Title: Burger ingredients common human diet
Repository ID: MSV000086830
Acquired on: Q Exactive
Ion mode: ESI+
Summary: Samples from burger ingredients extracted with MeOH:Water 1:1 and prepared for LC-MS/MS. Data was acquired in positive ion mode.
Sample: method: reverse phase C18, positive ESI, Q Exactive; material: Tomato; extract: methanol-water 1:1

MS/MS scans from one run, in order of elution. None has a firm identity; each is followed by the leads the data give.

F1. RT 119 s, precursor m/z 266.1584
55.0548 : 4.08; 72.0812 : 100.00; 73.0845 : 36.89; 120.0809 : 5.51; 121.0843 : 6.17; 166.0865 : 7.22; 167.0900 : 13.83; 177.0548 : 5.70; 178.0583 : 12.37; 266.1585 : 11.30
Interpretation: Likely Valylphenylalanine, CC(C)C(N)C(=O)NC(Cc1ccccc1)C(=O)O or a close isomer (C14H20N2O3, [M+H]+). Class: Carboxylic acids and derivatives. The selected precursor is its M+1 isotope peak. Estimated probability 0.72.

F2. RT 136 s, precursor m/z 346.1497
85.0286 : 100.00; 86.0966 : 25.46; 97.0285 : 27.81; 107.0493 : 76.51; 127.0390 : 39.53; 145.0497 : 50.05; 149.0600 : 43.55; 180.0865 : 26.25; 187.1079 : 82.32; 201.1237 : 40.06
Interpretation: Tentative composition C15H24NO8+. This scan alone may not settle the call. Estimated probability 0.57.

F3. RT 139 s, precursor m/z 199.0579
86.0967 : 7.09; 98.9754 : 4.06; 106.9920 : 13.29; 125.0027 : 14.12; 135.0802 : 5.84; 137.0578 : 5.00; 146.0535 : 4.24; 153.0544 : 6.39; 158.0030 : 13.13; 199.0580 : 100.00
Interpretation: Unassigned.

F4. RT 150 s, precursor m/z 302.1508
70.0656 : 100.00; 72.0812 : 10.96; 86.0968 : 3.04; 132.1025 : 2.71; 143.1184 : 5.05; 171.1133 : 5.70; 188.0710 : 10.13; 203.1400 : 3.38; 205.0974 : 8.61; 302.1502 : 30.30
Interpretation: Fragments: 188.0710 C11H10NO2+, 72.0812 C4H10N+, 70.0656 C4H8N+. Likely prolyltryptophan, O=C(O)C(Cc1c[nH]c2ccccc12)NC(=O)C1CCCN1 or a close isomer (C16H19N3O3, [M+H]+). Estimated probability 0.71.
Candidates for C16H19N3O3 [M+H]+, with the chance of each: prolyltryptophan, O=C(O)C(Cc1c[nH]c2ccccc12)NC(=O)C1CCCN1 0.71; none of these 0.29

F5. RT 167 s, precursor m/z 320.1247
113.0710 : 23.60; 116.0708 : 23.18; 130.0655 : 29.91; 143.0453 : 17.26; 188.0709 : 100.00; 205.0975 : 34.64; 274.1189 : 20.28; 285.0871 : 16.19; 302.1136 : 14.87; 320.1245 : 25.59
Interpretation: Precursor loses H2O to 302.1136, H2O + NH3 to 285.0871, CH2O2 to 274.1189. Assigned ions: 274.1189 C14H16N3O3+, 205.0975 C11H13N2O2+, 188.0709 C11H10NO2+, 130.0655 C9H8N+, 116.0708 C5H10NO2+, 113.0710 C5H9N2O+. [M+H]+ of C15H17N3O5; a weak lead is aspartyltryptophan, NC(CC(=O)O)C(=O)NC(Cc1c[nH]c2ccccc12)C(=O)O or something close to it. Class: Carboxylic acids and derivatives. Estimated probability 0.53.
Candidates for C15H17N3O5 [M+H]+, with the chance of each: aspartyltryptophan, NC(CC(=O)O)C(=O)NC(Cc1c[nH]c2ccccc12)C(=O)O 0.53; NC(CC(=O)NC(Cc1c[nH]c2ccccc12)C(=O)O)C(=O)O 0.04; none of these 0.43

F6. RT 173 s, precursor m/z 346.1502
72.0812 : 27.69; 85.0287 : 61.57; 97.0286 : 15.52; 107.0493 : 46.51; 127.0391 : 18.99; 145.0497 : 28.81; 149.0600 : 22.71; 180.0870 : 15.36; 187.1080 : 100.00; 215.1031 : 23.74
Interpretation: Fragment formulas: 149.0600 C9H9O2+, 145.0497 C6H9O4+, 127.0391 C6H7O3+, 107.0493 C7H7O+, 97.0286 C5H5O2+, 85.0287 C4H5O2+. Ion formula C15H24NO8+; adduct and structure open. Estimated probability 0.96.

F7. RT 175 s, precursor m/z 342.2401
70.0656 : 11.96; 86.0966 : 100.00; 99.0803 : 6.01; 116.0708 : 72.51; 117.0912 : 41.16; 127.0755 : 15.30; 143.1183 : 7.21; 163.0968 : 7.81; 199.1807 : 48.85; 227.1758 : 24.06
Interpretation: Peaks explained: 199.1807 C11H23N2O+, 116.0708 C5H10NO2+, 86.0966 C5H12N+. [M+H]+ of C17H31N3O4; a weak lead is Ile-Ile-Pro, CCC(C)C(N)C(=O)NC(C(=O)N1CCCC1C(=O)O)C(C)CC or something close to it. Class: Carboxylic acids and derivatives. Estimated probability 0.52.
Candidates for C17H31N3O4 [M+H]+, with the chance of each: Ile-Ile-Pro, CCC(C)C(N)C(=O)NC(C(=O)N1CCCC1C(=O)O)C(C)CC 0.25; Ile-Leu-Pro, CCC(C)C(N)C(=O)NC(CC(C)C)C(=O)N1CCCC1C(=O)O 0.08; Leu-Ile-Pro, CCC(C)C(NC(=O)C(N)CC(C)C)C(=O)N1CCCC1C(=O)O 0.05; Leu-Leu-Pro, CC(C)CC(N)C(=O)NC(CC(C)C)C(=O)N1CCCC1C(=O)O 0.05; none of these 0.57

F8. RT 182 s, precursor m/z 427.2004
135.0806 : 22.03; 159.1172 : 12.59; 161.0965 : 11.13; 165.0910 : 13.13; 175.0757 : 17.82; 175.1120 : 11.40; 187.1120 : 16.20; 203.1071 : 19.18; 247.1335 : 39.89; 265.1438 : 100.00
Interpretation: By mass alone: 159.1172 C12H15+, 135.0806 C9H11O+. Formula candidates: C18H35O9S+ 0.13.

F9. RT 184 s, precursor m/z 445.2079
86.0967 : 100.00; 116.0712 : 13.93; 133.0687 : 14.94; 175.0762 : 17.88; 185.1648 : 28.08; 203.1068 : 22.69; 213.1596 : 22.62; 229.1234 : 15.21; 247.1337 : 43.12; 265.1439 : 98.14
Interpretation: Precursor loses C6H12O6 to 265.1439. By mass alone: 116.0712 C5H10NO2+, 86.0967 C5H12N+. Possible markers: 86.0967 (leucine or isoleucine immonium).

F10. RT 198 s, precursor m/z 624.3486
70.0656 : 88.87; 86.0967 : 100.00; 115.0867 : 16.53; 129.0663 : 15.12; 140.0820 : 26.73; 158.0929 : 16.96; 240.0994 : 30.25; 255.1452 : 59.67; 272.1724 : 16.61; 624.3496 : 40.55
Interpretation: By mass alone: 140.0820 C6H10N3O+, 86.0967 C5H12N+, 70.0656 C4H8N+. Possible markers: 86.0967 (leucine or isoleucine immonium), 70.0656 (proline immonium).

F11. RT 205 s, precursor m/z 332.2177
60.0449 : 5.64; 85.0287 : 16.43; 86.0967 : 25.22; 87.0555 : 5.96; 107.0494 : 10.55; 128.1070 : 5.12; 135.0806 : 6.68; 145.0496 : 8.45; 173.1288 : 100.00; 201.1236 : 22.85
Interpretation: Main product ions: 173.1288 C8H17N2O2+, 86.0967 C5H12N+. [M+H]+ of C15H29N3O5; a weak lead is Ser-Ile-Leu, CCC(C)C(NC(=O)C(N)CO)C(=O)NC(CC(C)C)C(=O)O or something close to it. Estimated probability 0.51.
Candidates for C15H29N3O5 [M+H]+, with the chance of each: Ser-Ile-Ile, CCC(C)C(NC(=O)C(NC(=O)C(N)CO)C(C)CC)C(=O)O 0.16; Ser-Ile-Leu, CCC(C)C(NC(=O)C(N)CO)C(=O)NC(CC(C)C)C(=O)O 0.10; Ser-Leu-Leu, CC(C)CC(NC(=O)C(CC(C)C)NC(=O)C(N)CO)C(=O)O 0.04; Ser-Leu-Ile, CCC(C)C(NC(=O)C(CC(C)C)NC(=O)C(N)CO)C(=O)O 0.04; none of these 0.66

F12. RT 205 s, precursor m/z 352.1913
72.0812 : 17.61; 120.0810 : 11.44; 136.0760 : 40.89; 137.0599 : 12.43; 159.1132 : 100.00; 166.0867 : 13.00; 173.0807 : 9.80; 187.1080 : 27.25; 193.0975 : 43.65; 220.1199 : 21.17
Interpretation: By mass alone: 159.1132 C7H15N2O2+, 136.0760 C8H10NO+, 72.0812 C4H10N+. Possible markers: 136.0760 (tyrosine immonium).

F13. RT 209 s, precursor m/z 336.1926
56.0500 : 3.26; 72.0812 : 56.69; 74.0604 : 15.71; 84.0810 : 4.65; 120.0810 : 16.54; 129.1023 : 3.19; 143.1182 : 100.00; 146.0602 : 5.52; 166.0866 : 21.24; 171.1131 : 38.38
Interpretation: Fragment formulas: 171.1131 C8H15N2O2+, 166.0866 C9H12NO2+, 143.1182 C7H15N2O+, 120.0810 C8H10N+, 74.0604 C3H8NO+, 72.0812 C4H10N+. [M+H]+ of C17H25N3O4; a weak lead is Ala-Val-Phe, CC(N)C(=O)NC(C(=O)NC(Cc1ccccc1)C(=O)O)C(C)C or something close to it. Class: Polypeptides. Estimated probability 0.53.
Candidates for C17H25N3O4 [M+H]+, with the chance of each: Ala-Val-Phe, CC(N)C(=O)NC(C(=O)NC(Cc1ccccc1)C(=O)O)C(C)C 0.25; Val-Ala-Phe, CC(NC(=O)C(N)C(C)C)C(=O)NC(Cc1ccccc1)C(=O)O 0.07; none of these 0.68

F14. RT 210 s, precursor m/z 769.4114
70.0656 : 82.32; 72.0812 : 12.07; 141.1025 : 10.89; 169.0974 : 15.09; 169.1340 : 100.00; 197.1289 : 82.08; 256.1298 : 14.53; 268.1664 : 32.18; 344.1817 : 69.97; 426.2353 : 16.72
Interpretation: Fragment formulas: 344.1817 C15H26N3O6+, 268.1664 C13H22N3O3+, 197.1289 C10H17N2O2+, 169.1340 C9H17N2O+, 169.0974 C8H13N2O2+, 70.0656 C4H8N+. C34H57N8O12+; most likely C34H56N8O12 as [M+H]+. No structure assigned. Estimated probability 0.78.

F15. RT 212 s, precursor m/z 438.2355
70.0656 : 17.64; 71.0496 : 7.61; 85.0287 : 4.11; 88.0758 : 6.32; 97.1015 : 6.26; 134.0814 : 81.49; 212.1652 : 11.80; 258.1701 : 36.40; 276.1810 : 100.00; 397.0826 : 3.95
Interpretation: Fragment formulas: 276.1810 C13H26NO5+, 258.1701 C13H24NO4+, 134.0814 C5H12NO3+. Tentative composition C19H36NO10+. Estimated probability 0.66.

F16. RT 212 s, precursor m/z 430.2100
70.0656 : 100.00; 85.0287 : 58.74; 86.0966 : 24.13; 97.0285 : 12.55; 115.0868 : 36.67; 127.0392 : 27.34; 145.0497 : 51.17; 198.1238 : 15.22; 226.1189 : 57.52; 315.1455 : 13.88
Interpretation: By mass alone: 145.0497 C6H9O4+, 85.0287 C4H5O2+, 70.0656 C4H8N+. Possible markers: 70.0656 (proline immonium). Formula candidates: C21H28N5O5+ 0.23.

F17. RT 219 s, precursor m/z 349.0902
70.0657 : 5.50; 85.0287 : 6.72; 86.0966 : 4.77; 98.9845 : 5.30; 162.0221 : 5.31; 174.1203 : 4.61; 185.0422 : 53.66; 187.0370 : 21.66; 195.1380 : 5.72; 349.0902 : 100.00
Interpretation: Precursor loses C6H10O5 to 187.0370. By mass alone: 86.0966 C5H12N+, 85.0287 C4H5O2+, 70.0657 C4H8N+.

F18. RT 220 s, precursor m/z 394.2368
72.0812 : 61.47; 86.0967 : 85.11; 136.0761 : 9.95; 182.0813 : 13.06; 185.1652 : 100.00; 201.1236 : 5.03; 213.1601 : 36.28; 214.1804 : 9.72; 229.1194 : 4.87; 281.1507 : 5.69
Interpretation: By mass alone: 136.0761 C8H10NO+, 86.0967 C5H12N+, 72.0812 C4H10N+. Possible markers: 86.0967 (leucine or isoleucine immonium).

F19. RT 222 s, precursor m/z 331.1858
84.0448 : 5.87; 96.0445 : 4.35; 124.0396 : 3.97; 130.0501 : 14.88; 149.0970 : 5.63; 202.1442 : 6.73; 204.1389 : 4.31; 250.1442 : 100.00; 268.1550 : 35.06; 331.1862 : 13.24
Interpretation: Fragment formulas: 268.1550 C14H22NO4+, 250.1442 C14H20NO3+, 202.1442 C10H20NO3+, 149.0970 C10H13O+, 130.0501 C5H8NO3+, 84.0448 C4H6NO+. C15H27N2O6+; most likely C15H26N2O6 as [M+H]+. No structure assigned. Estimated probability 0.86.

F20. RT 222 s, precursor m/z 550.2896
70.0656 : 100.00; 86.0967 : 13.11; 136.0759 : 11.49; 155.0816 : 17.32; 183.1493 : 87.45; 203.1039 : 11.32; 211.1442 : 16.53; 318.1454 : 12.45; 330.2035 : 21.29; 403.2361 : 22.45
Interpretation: By mass alone: 155.0816 C7H11N2O2+, 86.0967 C5H12N+, 70.0656 C4H8N+. Possible markers: 70.0656 (proline immonium). Formula candidates: C29H41N3NaO6+ 0.10.

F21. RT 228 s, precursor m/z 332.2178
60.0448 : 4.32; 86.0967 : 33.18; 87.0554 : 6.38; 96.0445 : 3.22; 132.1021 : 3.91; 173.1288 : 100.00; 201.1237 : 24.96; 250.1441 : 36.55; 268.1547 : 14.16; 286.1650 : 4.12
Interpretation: Main product ions: 268.1547 C14H22NO4+, 250.1441 C14H20NO3+, 201.1237 C9H17N2O3+, 173.1288 C8H17N2O2+, 87.0554 C3H7N2O+, 86.0967 C5H12N+. [M+H]+ of C15H29N3O5; a weak lead is Ser-Ile-Leu, CCC(C)C(NC(=O)C(N)CO)C(=O)NC(CC(C)C)C(=O)O or something close to it. Estimated probability 0.51.
Candidates for C15H29N3O5 [M+H]+, with the chance of each: Ser-Ile-Ile, CCC(C)C(NC(=O)C(NC(=O)C(N)CO)C(C)CC)C(=O)O 0.16; Ser-Ile-Leu, CCC(C)C(NC(=O)C(N)CO)C(=O)NC(CC(C)C)C(=O)O 0.10; Ser-Leu-Leu, CC(C)CC(NC(=O)C(CC(C)C)NC(=O)C(N)CO)C(=O)O 0.04; Ser-Leu-Ile, CCC(C)C(NC(=O)C(CC(C)C)NC(=O)C(N)CO)C(=O)O 0.04; none of these 0.66

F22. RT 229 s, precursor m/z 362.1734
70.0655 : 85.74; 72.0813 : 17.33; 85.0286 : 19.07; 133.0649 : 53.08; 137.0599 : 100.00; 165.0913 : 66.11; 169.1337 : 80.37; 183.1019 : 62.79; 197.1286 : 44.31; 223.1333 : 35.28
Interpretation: By mass alone: 169.1337 C9H17N2O+, 85.0286 C4H5O2+, 70.0655 C4H8N+. Possible markers: 70.0655 (proline immonium).

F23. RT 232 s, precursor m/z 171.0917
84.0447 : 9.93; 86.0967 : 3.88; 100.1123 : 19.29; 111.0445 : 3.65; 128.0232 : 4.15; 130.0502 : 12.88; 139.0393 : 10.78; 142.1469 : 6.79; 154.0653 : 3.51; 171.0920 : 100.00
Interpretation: Precursor loses NH3 to 154.0653. Tentative composition C11H11N2+. The call may need more than this one scan.

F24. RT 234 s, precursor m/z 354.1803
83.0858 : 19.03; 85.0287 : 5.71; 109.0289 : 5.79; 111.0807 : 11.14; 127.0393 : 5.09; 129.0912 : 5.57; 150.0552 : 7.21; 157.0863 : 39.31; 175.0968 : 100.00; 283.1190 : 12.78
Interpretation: By mass alone: 157.0863 C8H13O3+, 111.0807 C7H11O+, 83.0858 C6H11+.

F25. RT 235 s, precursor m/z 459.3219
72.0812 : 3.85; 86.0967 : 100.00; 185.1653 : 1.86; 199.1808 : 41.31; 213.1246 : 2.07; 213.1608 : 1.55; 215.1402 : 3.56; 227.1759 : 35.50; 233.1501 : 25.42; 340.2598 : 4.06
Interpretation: By mass alone: 86.0967 C5H12N+. Possible markers: 86.0967 (leucine or isoleucine immonium). Formula candidates: C27H43N2O4+ 0.81. If right, neutral C27H42N2O4, [M+H]+.

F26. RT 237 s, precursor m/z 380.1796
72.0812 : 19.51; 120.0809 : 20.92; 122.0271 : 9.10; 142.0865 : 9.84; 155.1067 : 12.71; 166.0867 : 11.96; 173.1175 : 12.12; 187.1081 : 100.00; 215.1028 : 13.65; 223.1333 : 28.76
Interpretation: By mass alone: 155.1067 C9H15O2+, 120.0809 C8H10N+, 72.0812 C4H10N+. Possible markers: 120.0809 (phenylalanine immonium).

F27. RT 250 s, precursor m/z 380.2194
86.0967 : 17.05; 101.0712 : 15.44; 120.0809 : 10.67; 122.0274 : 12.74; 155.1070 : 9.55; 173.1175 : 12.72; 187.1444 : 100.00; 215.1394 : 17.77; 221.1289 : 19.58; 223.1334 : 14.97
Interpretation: Fragment formulas: 221.1289 C12H17N2O2+, 215.1394 C10H19N2O3+, 187.1444 C9H19N2O2+. [M+H]+ of C19H29N3O5; a weak lead is Thr-Ile-Phe, CCC(C)C(NC(=O)C(N)C(C)O)C(=O)NC(Cc1ccccc1)C(=O)O or something close to it. Class: Polypeptides. Estimated probability 0.52.
Candidates for C19H29N3O5 [M+H]+, with the chance of each: Thr-Ile-Phe, CCC(C)C(NC(=O)C(N)C(C)O)C(=O)NC(Cc1ccccc1)C(=O)O 0.44; Thr-Leu-Phe, CC(C)CC(NC(=O)C(N)C(C)O)C(=O)NC(Cc1ccccc1)C(=O)O 0.07; none of these 0.49

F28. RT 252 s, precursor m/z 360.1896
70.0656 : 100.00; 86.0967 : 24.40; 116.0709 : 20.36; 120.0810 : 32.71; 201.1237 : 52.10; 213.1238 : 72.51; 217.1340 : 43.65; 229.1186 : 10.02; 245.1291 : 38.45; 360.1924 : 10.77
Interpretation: By mass alone: 120.0810 C8H10N+, 86.0967 C5H12N+, 70.0656 C4H8N+. Possible markers: 120.0810 (phenylalanine immonium), 86.0967 (leucine or isoleucine immonium), 70.0656 (proline immonium).

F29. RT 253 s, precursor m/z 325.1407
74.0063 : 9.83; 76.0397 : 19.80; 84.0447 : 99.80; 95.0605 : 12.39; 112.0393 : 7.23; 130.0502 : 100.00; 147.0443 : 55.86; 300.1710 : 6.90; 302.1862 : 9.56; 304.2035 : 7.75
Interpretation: [M+H]+ of C15H20N2O6; best candidate, uncertain: Quinoxalinedione + 2Methyl +, Cc1cc2[nH]c(=O)c(=O)n(CC(O)C(O)C(O)CO)c2cc1C. This scan alone may not settle the call. Estimated probability 0.62.
Candidates for C15H20N2O6 [M+H]+, with the chance of each: Quinoxalinedione + 2Methyl +, Cc1cc2[nH]c(=O)c(=O)n(CC(O)C(O)C(O)CO)c2cc1C 0.62; none of these 0.38

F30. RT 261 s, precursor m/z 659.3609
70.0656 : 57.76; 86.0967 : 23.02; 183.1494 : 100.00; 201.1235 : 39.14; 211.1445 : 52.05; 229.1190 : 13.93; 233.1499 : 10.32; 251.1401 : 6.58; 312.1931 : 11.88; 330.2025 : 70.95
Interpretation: Tentative composition C29H51N6O11+. The call may need more than this one scan. Estimated probability 0.62.
